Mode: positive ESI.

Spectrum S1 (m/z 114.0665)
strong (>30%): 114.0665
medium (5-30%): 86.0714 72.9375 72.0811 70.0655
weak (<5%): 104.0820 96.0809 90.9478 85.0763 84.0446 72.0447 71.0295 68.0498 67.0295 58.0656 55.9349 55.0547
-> Best ion formula, uncertain: C4H8N3O+. RT = 0.4 min

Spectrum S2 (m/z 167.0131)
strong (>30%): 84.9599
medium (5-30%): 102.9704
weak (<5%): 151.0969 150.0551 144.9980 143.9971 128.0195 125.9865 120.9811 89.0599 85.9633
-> Likely inorganic or metal-containing ion. RT = 0.4 min

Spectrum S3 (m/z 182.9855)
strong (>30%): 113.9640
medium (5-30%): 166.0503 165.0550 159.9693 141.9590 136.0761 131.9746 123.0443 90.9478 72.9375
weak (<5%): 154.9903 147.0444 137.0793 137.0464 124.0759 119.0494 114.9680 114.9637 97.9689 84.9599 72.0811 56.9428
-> Likely inorganic or metal-containing ion. RT = 0.5 min

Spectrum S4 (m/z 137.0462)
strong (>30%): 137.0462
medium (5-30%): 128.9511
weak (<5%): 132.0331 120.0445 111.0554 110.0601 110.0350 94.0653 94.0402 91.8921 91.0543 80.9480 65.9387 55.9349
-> Composition C5H5N4O+; not identified further. This scan alone may not settle the call. RT = 0.5 min

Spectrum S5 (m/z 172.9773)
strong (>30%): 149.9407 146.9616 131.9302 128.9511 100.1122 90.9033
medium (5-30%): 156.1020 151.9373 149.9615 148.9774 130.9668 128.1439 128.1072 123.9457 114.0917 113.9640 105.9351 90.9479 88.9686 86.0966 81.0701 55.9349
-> Likely inorganic or metal-containing ion. RT = 0.5 min

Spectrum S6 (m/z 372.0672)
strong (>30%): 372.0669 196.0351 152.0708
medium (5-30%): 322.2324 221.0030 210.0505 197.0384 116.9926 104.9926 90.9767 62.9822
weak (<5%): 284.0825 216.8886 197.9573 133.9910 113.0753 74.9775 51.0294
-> Losses from the precursor: C6H8O6 to 196.0351. Small ions: 152.0708 C8H10NO2+. Formula candidates: C15H19NO6PS+, score 0.44. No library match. RT = 0.5 min

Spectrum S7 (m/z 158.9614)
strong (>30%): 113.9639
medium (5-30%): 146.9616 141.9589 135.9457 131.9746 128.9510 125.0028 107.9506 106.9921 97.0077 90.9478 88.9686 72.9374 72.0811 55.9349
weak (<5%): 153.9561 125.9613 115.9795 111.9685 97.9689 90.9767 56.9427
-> Likely inorganic or metal-containing ion. RT = 0.5 min

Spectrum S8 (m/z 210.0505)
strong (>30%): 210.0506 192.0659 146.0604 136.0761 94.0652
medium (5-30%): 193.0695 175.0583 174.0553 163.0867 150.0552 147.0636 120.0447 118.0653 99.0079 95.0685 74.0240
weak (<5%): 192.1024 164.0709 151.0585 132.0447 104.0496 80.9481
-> Small ions: 99.0079 C4H3O3+, 74.0240 C2H4NO2+. Formula: undetermined. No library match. RT = 0.5 min

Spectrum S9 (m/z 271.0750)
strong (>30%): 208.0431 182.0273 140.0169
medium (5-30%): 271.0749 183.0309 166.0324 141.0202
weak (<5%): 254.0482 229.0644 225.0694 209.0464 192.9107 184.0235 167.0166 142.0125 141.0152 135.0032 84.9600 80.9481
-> Likely 3-(Cystein-S-yl)paracetamol, CC(=O)Nc1ccc(O)c(SCC(N)C(=O)O)c1 (C11H14N2O4S, [M+H]+). Class: Carboxylic acids and derivatives. RT = 0.5 min.
Structure candidates for C11H14N2O4S [M+H]+, most likely first: 3-(Cystein-S-yl)paracetamol, CC(=O)Nc1ccc(O)c(SCC(N)C(=O)O)c1 (76%); not listed (24%)
Annotated peaks: 140.0169 C6H6NOS+ (C5H9NO3 lost); 166.0324 C8H8NOS+ (C3H7NO3 lost); 182.0273 C8H8NO2S+ from *Sc1cc(NC(C)=O)ccc1O; 208.0431 C10H10NO2S+ (CH5NO2 lost); 225.0694 C10H13N2O2S+ (CH2O2 lost); 254.0482 C11H12NO4S+ (NH3 lost); 271.0749 precursor

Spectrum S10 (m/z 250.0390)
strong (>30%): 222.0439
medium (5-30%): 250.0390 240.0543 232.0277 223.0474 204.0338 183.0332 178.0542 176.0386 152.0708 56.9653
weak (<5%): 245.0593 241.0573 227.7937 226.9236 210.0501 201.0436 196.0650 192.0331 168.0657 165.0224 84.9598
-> Likely calcium adduct ion: CaC10H12NO4+. RT = 0.5 min

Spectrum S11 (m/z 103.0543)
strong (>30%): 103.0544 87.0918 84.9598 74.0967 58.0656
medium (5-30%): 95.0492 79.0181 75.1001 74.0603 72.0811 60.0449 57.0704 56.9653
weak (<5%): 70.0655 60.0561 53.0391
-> Best ion formula, uncertain: C8H7+. The call may need more than this one scan. RT = 0.5 min

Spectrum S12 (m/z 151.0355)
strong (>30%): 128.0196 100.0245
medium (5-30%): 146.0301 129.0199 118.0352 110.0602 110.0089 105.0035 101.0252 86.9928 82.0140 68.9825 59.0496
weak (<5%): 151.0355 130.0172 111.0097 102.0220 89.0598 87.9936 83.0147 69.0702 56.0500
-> Likely magnesium adduct ion: MgC5H7N2O2+. This scan alone may not settle the call. RT = 0.6 min

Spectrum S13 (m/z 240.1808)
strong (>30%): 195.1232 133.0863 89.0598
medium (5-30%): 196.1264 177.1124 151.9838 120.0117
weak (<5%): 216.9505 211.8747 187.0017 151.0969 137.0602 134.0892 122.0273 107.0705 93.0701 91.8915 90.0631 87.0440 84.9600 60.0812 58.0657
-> Likely 3,6,9,12-Tetraoxatetradecan-1-ol, CCOCCOCCOCCOCCO (C10H22O5, [M+NH4]+). RT = 0.6 min.
Structure candidates for C10H22O5 [M+NH4]+, most likely first: 3,6,9,12-Tetraoxatetradecan-1-ol, CCOCCOCCOCCOCCO (72%); not listed (28%)
Annotated peaks: 89.0598 C4H9O2+ (C6H17NO3 lost); 151.0969 C6H15O4+ from *OCCOCCOCCO; 177.1124 C8H17O4+ (C2H9NO lost); 195.1232 C8H19O5+ (C2H7N lost)

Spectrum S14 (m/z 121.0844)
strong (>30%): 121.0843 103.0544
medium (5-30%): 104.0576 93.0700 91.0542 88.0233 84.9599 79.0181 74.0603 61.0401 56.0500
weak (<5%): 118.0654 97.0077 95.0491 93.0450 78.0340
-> Composition C8H10N+; not identified further. The selected precursor is its M+1 isotope peak. RT = 0.6 min

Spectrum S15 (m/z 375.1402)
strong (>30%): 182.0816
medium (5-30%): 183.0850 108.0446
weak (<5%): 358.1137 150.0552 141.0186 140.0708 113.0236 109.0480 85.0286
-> Tentatively COc1cc(NC(C)=O)ccc1OC1OC(C(=O)O)C(O)C(O)C1O or a related isomer (C15H19NO9, [M+NH4]+). RT = 0.6 min.
Structure candidates for C15H19NO9 [M+NH4]+, most likely first: COc1cc(NC(C)=O)ccc1OC1OC(C(=O)O)C(O)C(O)C1O (63%); COc1ccc(NC(C)=O)cc1OC1OC(C(=O)O)C(O)C(O)C1O (in silico) (5%); not listed (32%)
Annotated peaks: 108.0446 C6H6NO+; 182.0816 C9H12NO3+ (C6H11NO6 lost)

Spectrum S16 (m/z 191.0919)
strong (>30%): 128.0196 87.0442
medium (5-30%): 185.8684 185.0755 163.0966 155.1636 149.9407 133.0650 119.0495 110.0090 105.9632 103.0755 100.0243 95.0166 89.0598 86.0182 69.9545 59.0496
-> Best ion formula, uncertain: C8H15O5+. RT = 0.6 min.
Structure candidates for C8H14O5 [M+H]+, most likely first: Diethylene glycol diacetate, CC(=O)OCCOCCOC(C)=O (13%); not listed (87%)
Annotated peaks: 59.0496 C3H7O+ (C5H8O4 lost); 87.0442 C4H7O2+ (C4H8O3 lost); 89.0598 C4H9O2+ (C4H6O3 lost); 103.0755 C5H11O2+ (C3H4O3 lost); 119.0495 C8H7O+ (H8O4 lost); 163.0966 C7H15O4+ (CO lost)

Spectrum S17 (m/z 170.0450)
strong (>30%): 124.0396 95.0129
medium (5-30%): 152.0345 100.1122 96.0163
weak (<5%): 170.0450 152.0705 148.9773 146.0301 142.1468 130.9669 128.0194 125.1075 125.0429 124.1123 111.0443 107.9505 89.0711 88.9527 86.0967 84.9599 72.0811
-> Tentatively N-(2-furoyl)glycine, O=C(O)CNC(=O)c1ccco1 (C7H7NO4, [M+H]+). RT = 0.6 min.
Structure candidates for C7H7NO4 [M+H]+, most likely first: N-(2-furoyl)glycine, O=C(O)CNC(=O)c1ccco1 (65%); not listed (35%)
Annotated peaks: 95.0129 C5H3O2+ (C2H5NO2 lost); 124.0396 C6H6NO2+ (CH2O2 lost); 152.0345 C7H6NO3+ (H2O lost); 170.0450 precursor

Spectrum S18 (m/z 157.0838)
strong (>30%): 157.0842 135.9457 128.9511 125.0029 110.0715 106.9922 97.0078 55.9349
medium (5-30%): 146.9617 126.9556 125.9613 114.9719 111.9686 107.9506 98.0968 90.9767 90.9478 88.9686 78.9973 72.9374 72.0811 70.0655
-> Best ion formula, uncertain: C6H14NaO3+. Another ion of the same compound would help confirm this. Some main peaks are unassigned, so the spectrum may be mixed. RT = 0.7 min

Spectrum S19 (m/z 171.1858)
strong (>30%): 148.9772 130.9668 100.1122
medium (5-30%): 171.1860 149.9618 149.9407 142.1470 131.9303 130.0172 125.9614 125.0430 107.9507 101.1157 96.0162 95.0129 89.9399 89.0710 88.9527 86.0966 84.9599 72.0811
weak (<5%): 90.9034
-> Ion C10H23N2+, likely [M+H]+ of C10H22N2; structure open. Some main peaks are unassigned, so the spectrum may be mixed. RT = 0.7 min

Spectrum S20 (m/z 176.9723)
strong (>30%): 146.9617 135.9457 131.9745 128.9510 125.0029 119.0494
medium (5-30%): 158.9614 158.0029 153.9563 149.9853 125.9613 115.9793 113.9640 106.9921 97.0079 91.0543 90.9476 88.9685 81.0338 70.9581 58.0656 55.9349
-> Likely inorganic or metal-containing ion. RT = 0.7 min

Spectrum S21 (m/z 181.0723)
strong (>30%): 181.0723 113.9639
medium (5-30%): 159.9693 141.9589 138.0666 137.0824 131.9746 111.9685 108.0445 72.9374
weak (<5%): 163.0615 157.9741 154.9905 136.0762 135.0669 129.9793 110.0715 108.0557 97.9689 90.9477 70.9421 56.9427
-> Composition C7H9N4O2+; not identified further. Some main peaks are unassigned, so the spectrum may be mixed. RT = 0.7 min

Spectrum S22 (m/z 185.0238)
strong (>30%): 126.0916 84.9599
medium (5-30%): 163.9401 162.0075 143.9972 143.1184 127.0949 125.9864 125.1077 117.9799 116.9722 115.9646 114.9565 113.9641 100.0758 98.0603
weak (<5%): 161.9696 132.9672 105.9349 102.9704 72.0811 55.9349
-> Likely inorganic or metal-containing ion. RT = 0.7 min

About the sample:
Sample origin: Homo sapiens
Mass spectrometer: Q Exactive
Study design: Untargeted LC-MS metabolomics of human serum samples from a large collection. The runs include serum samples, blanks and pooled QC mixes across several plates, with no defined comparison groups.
Material: serum
Study: U19 T1000 Serum Untargeted Metabolomics
Tags: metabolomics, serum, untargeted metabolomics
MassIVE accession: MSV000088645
